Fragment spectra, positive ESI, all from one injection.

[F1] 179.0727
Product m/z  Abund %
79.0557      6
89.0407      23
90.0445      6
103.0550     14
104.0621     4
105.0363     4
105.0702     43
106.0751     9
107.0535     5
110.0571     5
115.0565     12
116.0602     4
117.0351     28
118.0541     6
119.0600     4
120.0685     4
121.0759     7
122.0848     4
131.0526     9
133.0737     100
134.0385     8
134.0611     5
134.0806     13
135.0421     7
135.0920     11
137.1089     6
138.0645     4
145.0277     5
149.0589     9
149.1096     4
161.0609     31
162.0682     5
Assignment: Losses from the precursor: CH2O2 + H2O to 115.0565. By mass alone: 103.0550 C8H7+, 79.0557 C6H7+. No confident formula. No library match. Retention 2.8 min.

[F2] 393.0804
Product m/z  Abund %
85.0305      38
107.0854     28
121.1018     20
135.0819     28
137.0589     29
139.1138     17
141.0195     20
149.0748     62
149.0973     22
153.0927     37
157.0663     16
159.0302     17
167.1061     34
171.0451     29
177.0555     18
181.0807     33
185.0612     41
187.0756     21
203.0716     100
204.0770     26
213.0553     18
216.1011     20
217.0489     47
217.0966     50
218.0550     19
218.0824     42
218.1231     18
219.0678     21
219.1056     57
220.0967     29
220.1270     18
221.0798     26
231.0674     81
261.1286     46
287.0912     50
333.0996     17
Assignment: Losses from the precursor: C6H8O6 to 217.0489. By mass alone: 139.1138 C9H15O+, 121.1018 C9H13+. No confident formula. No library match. Retention 2.9 min.

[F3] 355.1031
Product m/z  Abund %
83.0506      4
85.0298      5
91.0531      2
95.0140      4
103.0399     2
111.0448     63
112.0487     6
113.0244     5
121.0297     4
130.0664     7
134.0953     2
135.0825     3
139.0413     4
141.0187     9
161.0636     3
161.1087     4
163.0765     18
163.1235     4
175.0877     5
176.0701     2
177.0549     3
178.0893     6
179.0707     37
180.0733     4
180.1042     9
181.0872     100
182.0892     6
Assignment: Losses from the precursor: C6H8O6 to 179.0707. By mass alone: 130.0664 C9H8N+, 113.0244 C5H5O3+. No confident formula. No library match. Retention 2.9 min.

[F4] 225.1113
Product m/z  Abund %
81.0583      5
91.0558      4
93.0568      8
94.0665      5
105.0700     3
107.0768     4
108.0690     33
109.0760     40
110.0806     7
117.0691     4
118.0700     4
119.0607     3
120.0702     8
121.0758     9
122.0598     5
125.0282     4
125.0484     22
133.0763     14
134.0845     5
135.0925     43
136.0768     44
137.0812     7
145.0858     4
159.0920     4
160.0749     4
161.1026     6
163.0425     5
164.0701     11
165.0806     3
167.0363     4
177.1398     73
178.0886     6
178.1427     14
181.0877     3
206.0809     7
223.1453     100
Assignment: Tentative composition C10H18NaO4+. This ion alone may not settle the call. Some main peaks are unassigned, so the spectrum may be mixed. Retention 3.0 min.

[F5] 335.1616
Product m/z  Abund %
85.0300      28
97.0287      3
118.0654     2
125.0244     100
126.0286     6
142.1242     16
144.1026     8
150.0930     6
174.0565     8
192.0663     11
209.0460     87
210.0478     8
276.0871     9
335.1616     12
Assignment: Assigned ions: 276.0871 C14H14NO5+, 209.0460 C10H9O5+, 192.0663 C10H10NO3+, 142.1242 C8H16NO+, 125.0244 C6H5O3+, 85.0300 C4H5O2+. Tentative composition C17H23N2O5+. Confidence 0.61. Retention 3.1 min.
Possible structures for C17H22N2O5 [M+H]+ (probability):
C[N+](C)(C)CC(CC(=O)[O-])OC(=O)c1ccc(Cn2cccc2)o1 (in silico) 16%
something else 84%

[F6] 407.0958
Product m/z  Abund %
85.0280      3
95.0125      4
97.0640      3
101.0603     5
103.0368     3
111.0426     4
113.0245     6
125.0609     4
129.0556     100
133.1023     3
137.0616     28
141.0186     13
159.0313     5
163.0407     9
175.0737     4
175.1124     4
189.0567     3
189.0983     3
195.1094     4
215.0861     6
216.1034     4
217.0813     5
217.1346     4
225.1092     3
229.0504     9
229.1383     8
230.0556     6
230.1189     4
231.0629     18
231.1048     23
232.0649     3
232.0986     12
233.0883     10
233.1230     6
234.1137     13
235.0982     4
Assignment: Losses from the precursor: C6H8O6 to 231.0629. By mass alone: 113.0245 C5H5O3+. Candidate ion formulas, none certain: C15H23N2O7S2+ (score 0.13, explains 100%). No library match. Retention 3.2 min.

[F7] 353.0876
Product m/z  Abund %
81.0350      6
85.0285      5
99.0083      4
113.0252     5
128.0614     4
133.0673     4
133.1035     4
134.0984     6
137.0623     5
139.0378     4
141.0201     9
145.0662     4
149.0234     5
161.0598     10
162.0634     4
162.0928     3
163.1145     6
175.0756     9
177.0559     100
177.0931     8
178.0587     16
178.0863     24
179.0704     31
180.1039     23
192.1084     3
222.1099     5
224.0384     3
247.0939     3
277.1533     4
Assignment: Losses from the precursor: C6H8O6 to 177.0559. Likely formula C16H16O9 ([M+H]+, ion C16H17O9+). Confidence 0.78. Retention 3.2 min.

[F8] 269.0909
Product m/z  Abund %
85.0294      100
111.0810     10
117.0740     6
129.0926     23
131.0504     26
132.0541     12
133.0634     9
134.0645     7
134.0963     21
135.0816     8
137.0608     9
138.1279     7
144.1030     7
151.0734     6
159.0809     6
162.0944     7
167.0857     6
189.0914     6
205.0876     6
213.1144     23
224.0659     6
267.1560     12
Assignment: Likely formula C13H14N2O3 ([M+Na]+, ion C13H14N2NaO3+). This ion alone may not settle the call. Confidence 0.71. Retention 3.4 min.

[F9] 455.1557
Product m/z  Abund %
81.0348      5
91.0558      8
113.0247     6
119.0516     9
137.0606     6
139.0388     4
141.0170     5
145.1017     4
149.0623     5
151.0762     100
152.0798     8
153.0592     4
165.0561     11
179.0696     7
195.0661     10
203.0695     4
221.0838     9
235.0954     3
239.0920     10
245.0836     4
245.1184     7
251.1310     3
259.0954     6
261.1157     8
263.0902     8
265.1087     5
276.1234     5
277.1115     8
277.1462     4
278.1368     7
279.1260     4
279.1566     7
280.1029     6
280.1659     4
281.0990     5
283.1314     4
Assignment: By mass alone: 113.0247 C5H5O3+, 91.0558 C7H7+. No confident formula. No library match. Retention 3.5 min.

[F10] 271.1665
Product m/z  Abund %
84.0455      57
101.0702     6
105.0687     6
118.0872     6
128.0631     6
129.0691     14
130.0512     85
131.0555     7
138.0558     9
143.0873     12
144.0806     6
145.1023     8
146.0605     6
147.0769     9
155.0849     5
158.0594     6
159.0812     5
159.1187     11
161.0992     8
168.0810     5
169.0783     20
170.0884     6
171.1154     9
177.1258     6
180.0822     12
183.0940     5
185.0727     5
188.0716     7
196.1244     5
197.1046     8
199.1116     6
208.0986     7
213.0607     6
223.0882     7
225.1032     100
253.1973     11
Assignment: By mass alone: 147.0769 C5H11N2O3+, 130.0512 C5H8NO3+, 84.0455 C4H6NO+. No confident formula. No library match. Retention 3.8 min.

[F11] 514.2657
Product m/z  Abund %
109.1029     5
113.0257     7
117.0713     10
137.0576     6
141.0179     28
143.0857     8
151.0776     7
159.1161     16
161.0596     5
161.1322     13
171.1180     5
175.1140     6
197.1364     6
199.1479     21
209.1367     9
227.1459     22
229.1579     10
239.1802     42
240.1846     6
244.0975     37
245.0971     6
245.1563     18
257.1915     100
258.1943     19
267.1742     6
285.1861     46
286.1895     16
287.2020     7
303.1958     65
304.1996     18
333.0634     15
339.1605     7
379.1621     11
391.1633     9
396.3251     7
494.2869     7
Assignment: Tentative composition C25H40NO10+. This ion alone may not settle the call. Confidence 0.85. Retention 3.9 min.

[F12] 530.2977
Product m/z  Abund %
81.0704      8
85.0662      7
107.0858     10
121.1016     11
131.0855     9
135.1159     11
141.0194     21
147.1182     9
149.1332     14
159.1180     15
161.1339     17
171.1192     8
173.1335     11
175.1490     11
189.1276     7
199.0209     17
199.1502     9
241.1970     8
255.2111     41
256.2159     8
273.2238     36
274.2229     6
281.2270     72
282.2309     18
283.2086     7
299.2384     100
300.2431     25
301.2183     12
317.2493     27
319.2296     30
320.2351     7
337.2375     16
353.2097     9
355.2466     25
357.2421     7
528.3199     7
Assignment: Tentative composition C26H44NO10+. Confidence 0.55. Retention 4.2 min.

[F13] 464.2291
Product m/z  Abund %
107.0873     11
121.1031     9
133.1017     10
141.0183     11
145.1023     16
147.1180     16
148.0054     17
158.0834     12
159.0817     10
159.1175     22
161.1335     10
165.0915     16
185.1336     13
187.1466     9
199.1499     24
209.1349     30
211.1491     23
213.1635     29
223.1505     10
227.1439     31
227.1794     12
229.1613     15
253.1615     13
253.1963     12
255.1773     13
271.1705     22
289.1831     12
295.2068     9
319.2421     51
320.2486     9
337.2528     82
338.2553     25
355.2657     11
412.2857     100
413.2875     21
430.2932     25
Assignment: By mass alone: 159.1175 C12H15+, 147.1180 C11H15+, 145.1023 C11H13+. No confident formula. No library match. Retention 4.2 min.

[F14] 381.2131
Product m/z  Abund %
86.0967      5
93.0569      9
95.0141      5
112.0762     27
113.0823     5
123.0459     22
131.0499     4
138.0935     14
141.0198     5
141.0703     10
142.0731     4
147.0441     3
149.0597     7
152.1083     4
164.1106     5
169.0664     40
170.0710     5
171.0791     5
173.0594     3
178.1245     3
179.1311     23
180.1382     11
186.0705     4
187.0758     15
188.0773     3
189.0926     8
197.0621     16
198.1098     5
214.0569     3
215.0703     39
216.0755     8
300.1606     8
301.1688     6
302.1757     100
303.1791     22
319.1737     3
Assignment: Likely formula C17H32O9 ([M+H]+, ion C17H33O9+). This ion alone may not settle the call. Confidence 0.88. Retention 4.5 min.

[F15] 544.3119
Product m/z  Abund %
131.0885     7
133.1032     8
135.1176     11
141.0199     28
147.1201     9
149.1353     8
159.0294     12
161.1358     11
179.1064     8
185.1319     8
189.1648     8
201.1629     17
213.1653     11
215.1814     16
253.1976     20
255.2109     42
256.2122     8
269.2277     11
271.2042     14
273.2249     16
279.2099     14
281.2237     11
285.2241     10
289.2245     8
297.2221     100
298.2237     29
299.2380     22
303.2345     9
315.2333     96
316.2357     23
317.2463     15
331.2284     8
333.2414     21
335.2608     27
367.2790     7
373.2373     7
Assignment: Tentative composition C27H46NO10+. This scan alone may not settle the call. Confidence 0.74. Retention 4.5 min.

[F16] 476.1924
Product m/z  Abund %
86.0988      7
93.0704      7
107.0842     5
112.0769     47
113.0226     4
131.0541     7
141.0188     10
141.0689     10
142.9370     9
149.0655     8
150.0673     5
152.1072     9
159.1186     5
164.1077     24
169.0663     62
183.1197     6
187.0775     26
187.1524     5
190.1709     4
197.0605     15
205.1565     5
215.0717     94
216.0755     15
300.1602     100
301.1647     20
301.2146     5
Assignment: Losses from the precursor: C6H8O6 to 300.1602. Fragments: 300.1602 C18H22NO3+, 215.0717 C13H11O3+, 187.0775 C12H11O2+, 169.0663 C12H9O+, 164.1077 C10H14NO+, 112.0769 C6H10NO+. Likely formula C24H29NO9 ([M+H]+, ion C24H30NO9+). Confidence 0.82. Retention 4.7 min.

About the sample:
Organism or sample type: Homo sapiens
MS platform: maXis
Preparation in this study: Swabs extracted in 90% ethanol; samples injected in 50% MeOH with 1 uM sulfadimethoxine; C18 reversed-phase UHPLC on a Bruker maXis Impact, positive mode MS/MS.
Sample metadata: material: urine; method: C18 RP-UHPLC, positive, Bruker maXis Impact; treatment: after probiotic supplement; clinical group: pregnant
Dataset: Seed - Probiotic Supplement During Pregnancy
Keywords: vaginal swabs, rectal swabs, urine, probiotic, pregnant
